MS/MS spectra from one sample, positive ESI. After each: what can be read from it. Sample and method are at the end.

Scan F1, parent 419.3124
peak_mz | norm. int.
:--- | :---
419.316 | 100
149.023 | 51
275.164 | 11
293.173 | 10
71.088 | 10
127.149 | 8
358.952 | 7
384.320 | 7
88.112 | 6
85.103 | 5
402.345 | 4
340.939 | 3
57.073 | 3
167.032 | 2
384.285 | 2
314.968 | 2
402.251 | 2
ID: By mass alone: 127.149 C9H19+, 88.112 C5H14N+. tR 832 s.

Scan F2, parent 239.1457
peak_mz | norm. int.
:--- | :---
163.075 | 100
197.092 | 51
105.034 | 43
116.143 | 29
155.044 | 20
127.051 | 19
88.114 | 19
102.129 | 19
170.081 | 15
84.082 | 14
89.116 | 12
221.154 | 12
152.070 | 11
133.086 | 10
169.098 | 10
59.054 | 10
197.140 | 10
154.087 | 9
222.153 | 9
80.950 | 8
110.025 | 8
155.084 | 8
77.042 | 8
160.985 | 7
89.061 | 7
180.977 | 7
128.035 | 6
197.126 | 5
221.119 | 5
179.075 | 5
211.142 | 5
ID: No annotation. tR 835 s.

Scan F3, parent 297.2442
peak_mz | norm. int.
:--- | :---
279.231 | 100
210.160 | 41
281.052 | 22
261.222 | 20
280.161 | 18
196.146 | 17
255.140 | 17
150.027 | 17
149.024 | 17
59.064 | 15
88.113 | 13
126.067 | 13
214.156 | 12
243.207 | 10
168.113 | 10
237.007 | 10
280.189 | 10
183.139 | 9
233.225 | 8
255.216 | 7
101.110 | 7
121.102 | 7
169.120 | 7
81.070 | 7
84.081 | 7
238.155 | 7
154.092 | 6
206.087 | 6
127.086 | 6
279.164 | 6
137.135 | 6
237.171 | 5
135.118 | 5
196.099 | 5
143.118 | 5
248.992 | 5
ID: Neutral losses: 2 H2O to 261.222. By mass alone: 135.118 C10H15+, 84.081 C5H10N+, 81.070 C6H9+. tR 852 s.

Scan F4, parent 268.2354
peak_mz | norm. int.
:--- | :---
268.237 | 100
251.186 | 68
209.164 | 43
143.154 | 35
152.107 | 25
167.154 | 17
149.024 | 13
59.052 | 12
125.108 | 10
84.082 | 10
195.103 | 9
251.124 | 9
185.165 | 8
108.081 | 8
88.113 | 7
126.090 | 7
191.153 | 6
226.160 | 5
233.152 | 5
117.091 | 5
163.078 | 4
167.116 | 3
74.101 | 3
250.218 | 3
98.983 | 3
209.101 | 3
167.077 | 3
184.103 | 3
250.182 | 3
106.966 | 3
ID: By mass alone: 143.154 C8H19N2+. tR 868 s.

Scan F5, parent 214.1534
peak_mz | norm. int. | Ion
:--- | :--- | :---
214.155 | 100 | precursor
172.987 | 66 | 
197.128 | 54 | C10H17N2O2+ (loss of NH3)
113.951 | 27 | 
127.087 | 25 | C6H11N2O+ (loss of C4H9NO)
155.081 | 19 | C7H11N2O2+ (loss of C3H9N)
113.035 | 19 | C4H5N2O2+ (loss of C6H15N)
154.977 | 15 | 
85.041 | 13 | C3H5N2O+ (loss of C7H15NO)
127.037 | 12 | 
112.967 | 10 | 
197.153 | 7 | 
197.082 | 6 | 
88.114 | 6 | 
154.121 | 5 | 
172.108 | 5 | C7H14N3O2+ (loss of C3H6)
196.132 | 5 | 
89.117 | 4 | 
172.142 | 4 | 
69.964 | 4 | 
172.060 | 4 | 
179.108 | 3 | 
130.976 | 3 | 
95.087 | 3 | 
133.100 | 3 | 
ID: Ion C10H20N3O2+, likely [M+H]+ of C10H19N3O2; structure open. tR 879 s.

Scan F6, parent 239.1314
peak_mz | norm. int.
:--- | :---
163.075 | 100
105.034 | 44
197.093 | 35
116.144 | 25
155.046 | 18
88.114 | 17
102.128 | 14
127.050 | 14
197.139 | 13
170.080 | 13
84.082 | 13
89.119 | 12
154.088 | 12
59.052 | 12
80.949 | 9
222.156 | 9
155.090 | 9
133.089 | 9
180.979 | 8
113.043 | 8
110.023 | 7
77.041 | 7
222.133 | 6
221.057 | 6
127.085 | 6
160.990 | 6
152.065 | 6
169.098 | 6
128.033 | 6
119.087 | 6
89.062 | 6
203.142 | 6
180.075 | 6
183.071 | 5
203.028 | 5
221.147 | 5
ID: Unassigned. tR 883 s.

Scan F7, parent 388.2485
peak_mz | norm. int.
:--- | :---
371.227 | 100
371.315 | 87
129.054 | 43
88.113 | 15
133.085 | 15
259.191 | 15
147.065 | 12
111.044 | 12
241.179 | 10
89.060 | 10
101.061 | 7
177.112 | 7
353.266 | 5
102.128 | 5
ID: By mass alone: 111.044 C6H7O2+, 89.060 C4H9O2+. tR 893 s.

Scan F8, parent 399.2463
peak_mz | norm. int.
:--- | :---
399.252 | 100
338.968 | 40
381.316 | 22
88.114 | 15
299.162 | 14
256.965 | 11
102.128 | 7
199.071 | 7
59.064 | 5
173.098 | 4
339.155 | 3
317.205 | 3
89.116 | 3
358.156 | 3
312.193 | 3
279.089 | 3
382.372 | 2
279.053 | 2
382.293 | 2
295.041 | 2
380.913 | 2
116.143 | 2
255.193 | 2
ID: By mass alone: 116.143 C7H18N+, 102.128 C6H16N+. tR 900 s.

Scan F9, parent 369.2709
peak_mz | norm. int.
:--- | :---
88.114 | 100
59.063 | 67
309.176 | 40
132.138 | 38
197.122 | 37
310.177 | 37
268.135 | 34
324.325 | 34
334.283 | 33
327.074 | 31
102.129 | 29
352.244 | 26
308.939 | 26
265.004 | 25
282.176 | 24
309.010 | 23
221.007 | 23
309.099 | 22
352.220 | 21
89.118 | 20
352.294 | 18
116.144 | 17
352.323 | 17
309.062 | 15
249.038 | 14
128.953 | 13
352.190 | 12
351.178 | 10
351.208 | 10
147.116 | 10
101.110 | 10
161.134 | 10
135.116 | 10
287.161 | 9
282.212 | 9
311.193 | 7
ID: Neutral losses: NH3 to 352.244. By mass alone: 147.116 C11H15+, 135.116 C10H15+, 132.138 C7H18NO+, 116.144 C7H18N+. tR 912 s.

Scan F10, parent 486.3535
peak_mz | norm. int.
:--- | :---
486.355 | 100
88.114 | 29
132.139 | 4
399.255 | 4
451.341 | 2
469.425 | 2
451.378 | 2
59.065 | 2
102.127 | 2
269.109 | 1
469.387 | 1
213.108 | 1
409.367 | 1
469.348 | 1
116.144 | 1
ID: By mass alone: 132.139 C7H18NO+, 102.127 C6H16N+. tR 922 s.

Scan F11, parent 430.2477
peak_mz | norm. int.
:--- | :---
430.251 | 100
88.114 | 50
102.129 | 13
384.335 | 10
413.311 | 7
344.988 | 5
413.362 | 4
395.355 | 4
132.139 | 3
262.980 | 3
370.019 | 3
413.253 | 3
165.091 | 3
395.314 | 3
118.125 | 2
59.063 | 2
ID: By mass alone: 132.139 C7H18NO+, 102.129 C6H16N+. tR 935 s.

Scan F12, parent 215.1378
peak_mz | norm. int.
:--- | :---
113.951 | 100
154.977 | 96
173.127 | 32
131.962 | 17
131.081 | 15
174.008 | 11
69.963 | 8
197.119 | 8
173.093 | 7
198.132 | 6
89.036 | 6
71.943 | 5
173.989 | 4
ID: Neutral losses: C2H2O to 173.127. By mass alone: 131.081 C5H11N2O2+. tR 954 s.

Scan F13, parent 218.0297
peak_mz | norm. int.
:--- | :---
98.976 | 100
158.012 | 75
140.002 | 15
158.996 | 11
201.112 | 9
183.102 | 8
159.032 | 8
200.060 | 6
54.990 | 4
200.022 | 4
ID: Likely calcium adduct ion: CaC6H12NO5+. tR 965 s.

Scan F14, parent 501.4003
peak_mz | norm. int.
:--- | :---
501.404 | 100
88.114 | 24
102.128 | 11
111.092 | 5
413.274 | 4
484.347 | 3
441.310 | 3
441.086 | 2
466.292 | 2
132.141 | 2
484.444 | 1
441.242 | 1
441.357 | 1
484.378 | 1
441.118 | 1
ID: By mass alone: 111.092 C6H11N2+, 102.128 C6H16N+. tR 986 s.

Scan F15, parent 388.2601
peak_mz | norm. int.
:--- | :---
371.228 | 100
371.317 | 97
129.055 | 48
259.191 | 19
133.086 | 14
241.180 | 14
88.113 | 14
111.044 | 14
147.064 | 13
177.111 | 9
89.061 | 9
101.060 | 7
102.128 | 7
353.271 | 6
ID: By mass alone: 133.086 C6H13O3+, 129.055 C6H9O3+, 111.044 C6H7O2+, 102.128 C6H16N+, 101.060 C5H9O2+. tR 1006 s.

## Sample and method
Organism or sample type: Homo sapiens
Study design: Glioblastoma stem-like cells (GSC 8-11) were transduced with lentiviral shRNA against ACADM (two hairpins) or a scrambled control to see how lipid levels change when ACADM is knocked down. Each sample was split into four replicates for lipidomics.
This injection: material: cultured cells; strain: GSC 8-11; genotype: ACADM knockdown (shACADM6)
Study: Metabolomics Workbench ST000819 - GNPS - Looking for changes in lipid levels with knock out of ACADM (shACADM) (part II)
